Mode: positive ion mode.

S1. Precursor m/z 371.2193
75.882:2 81.070:3[C6H9+] 93.070:3[C7H9+] 95.085:3[C7H11+] 101.059:3[C5H9O2+] 105.070:3[C8H9+] 107.085:4[C8H11+] 109.101:3[C8H13+] 119.085:3[C9H11+] 121.101:3[C9H13+] 131.085:3[C10H11+] 133.101:2[C10H13+] 145.101:3[C11H13+] 157.100:2[C12H13+] 159.117:9[C12H15+] 171.117:2[C13H15+] 173.133:2[C13H17+ (loss of C8H15NaO4)] 183.116:3[C14H15+ (loss of C7H17NaO4)] 213.164:3[C16H21+ (loss of C5H11NaO4)] 252.187:2[C19H24+•] 293.238:2 336.944:2 353.247:21 354.250:3 371.218:100[precursor]
Annotation?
Best ion formula, uncertain: C21H32NaO4+. Another ion of the same compound would help confirm this. Estimated probability 0.59. Retention 4.2 min.

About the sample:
Source: Rattus
Instrument: Q Exactive
Preparation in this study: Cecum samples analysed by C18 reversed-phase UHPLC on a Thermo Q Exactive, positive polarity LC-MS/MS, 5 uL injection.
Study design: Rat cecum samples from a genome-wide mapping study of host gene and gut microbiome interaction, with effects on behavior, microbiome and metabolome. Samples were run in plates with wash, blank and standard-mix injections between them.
Material: cecum
Method: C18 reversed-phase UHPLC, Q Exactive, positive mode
Study: SEED - Rat Cecum
Repository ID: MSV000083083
